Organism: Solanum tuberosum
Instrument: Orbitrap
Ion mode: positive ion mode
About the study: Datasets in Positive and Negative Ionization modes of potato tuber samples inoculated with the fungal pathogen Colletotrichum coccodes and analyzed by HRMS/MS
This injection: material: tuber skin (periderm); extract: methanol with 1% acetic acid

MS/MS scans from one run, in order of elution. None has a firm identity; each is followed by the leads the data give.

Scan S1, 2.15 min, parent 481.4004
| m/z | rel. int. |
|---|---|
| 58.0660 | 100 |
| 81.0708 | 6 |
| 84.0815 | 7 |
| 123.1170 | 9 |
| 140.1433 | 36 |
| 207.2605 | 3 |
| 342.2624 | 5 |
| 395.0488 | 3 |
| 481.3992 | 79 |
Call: Likely Bis(2,2,6,6-tetramethyl-4-piperidyl)sebacate, CC1(C)CC(OC(=O)CCCCCCCCC(=O)OC2CC(C)(C)NC(C)(C)C2)CC(C)(C)N1 (C28H52N2O4, [M+H]+).
Annotated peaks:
  58.0660 C3H8N+
  81.0708 C6H9+
  84.0815 C5H10N+ tetrahydropyridinium (piperidine type)
  123.1170 C9H15+
  140.1433 C9H18N+ from *C1CC(C)(C)NC(C)(C)C1
  481.3992 precursor
Candidates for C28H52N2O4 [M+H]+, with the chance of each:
  Bis(2,2,6,6-tetramethyl-4-piperidyl)sebacate, CC1(C)CC(OC(=O)CCCCCCCCC(=O)OC2CC(C)(C)NC(C)(C)C2)CC(C)(C)N1 (79%)
  other (21%)

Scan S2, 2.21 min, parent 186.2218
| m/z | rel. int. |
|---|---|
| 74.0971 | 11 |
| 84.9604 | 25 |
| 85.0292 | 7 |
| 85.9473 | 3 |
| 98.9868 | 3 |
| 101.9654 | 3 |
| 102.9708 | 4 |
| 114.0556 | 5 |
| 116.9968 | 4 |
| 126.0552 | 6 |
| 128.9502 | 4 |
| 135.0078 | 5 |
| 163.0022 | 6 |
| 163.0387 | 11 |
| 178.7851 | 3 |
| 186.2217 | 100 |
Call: Ion formula C12H28N+; adduct and structure open.

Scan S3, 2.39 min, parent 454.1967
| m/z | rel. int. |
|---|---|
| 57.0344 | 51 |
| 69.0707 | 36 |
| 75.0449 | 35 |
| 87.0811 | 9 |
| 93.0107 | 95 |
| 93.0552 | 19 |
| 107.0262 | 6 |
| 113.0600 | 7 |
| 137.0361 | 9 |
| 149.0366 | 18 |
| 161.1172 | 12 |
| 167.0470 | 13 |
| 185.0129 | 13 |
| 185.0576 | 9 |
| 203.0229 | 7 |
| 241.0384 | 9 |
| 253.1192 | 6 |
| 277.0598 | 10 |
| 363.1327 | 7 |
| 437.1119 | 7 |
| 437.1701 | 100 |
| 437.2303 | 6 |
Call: By mass alone: 113.0600 C6H9O2+, 93.0552 C3H9O3+, 87.0811 C5H11O+, 75.0449 C3H7O2+, 69.0707 C5H9+.
